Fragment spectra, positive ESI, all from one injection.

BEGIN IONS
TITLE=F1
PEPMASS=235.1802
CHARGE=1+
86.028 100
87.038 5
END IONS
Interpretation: Best ion formula, uncertain: C14H23N2O+. Much of the strong signal is not assigned to this ion. Eluted at 28.6 min. Collision energy 35.

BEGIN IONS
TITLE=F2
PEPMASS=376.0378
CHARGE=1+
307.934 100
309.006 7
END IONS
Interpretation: Ion formula C15H17Cl3N3O2+; adduct and structure open. This scan alone may not settle the call. Much of the strong signal is not assigned to this ion. Eluted at 28.4 min. Collision energy 35.

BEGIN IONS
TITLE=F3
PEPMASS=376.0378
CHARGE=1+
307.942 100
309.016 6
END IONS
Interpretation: Ion formula C15H17Cl3N3O2+; adduct and structure open. This scan alone may not settle the call. Much of the strong signal is not assigned to this ion. Eluted at 28.4 min. Collision energy 35.

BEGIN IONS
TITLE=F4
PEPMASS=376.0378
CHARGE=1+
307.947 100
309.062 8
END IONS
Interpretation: Best ion formula, uncertain: C15H17Cl3N3O2+. This scan alone may not settle the call. Much of the strong signal is not assigned to this ion. Eluted at 28.5 min. Collision energy 35.

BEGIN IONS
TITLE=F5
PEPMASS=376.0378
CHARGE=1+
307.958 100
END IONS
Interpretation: Best ion formula, uncertain: C15H17Cl3N3O2+. This scan alone may not settle the call. Much of the strong signal is not assigned to this ion. Eluted at 28.5 min. Collision energy 35.

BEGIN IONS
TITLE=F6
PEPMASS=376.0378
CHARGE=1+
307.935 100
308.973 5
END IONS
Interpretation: Ion formula C15H17Cl3N3O2+; adduct and structure open. This scan alone may not settle the call. Much of the strong signal is not assigned to this ion. Eluted at 28.3 min. Collision energy 35.

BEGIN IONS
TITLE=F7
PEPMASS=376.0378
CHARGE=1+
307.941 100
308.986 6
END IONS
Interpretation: Best ion formula, uncertain: C15H17Cl3N3O2+. This scan alone may not settle the call. Much of the strong signal is not assigned to this ion. Eluted at 28.5 min. Collision energy 35.

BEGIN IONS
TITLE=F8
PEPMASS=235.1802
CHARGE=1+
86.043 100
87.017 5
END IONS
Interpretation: Best ion formula, uncertain: C14H23N2O+. Much of the strong signal is not assigned to this ion. Eluted at 28.6 min. Collision energy 35.

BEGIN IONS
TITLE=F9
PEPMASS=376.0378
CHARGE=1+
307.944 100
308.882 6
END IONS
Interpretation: Ion formula C15H17Cl3N3O2+; adduct and structure open. This scan alone may not settle the call. Much of the strong signal is not assigned to this ion. Eluted at 28.4 min. Collision energy 35.

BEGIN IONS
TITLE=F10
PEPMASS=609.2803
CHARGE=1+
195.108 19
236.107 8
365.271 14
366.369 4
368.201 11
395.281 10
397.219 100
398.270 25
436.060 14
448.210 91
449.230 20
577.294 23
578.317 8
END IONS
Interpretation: Best ion formula, uncertain: C33H41N2O9+. Eluted at 28.5 min. Collision energy 35.

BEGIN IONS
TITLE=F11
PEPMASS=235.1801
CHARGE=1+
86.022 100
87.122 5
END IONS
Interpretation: Best ion formula, uncertain: C14H23N2O+. Much of the strong signal is not assigned to this ion. Eluted at 28.5 min. Collision energy 35.

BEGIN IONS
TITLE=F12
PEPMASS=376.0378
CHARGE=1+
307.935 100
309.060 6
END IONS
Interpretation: Best ion formula, uncertain: C15H17Cl3N3O2+. This scan alone may not settle the call. Much of the strong signal is not assigned to this ion. Eluted at 28.6 min. Collision energy 35.

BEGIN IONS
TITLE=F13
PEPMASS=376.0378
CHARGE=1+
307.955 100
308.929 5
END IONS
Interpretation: Best ion formula, uncertain: C15H17Cl3N3O2+. This scan alone may not settle the call. Much of the strong signal is not assigned to this ion. Eluted at 28.5 min. Collision energy 35.

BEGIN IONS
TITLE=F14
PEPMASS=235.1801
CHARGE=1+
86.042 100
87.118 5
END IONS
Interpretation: Best ion formula, uncertain: C14H23N2O+. Much of the strong signal is not assigned to this ion. Eluted at 28.5 min. Collision energy 35.

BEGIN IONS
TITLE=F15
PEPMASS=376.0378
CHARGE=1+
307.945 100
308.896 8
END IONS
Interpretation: Best ion formula, uncertain: C15H17Cl3N3O2+. This scan alone may not settle the call. Much of the strong signal is not assigned to this ion. Eluted at 28.6 min. Collision energy 35.

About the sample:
Study organism: Cucurbita maxima
Instrument: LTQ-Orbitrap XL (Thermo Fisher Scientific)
Run details: treatment: raw; organism: Cucurbita maxima; isolate: KDRI2022_SE67_CM0001
Title: LC-MS analysis of boiled squash
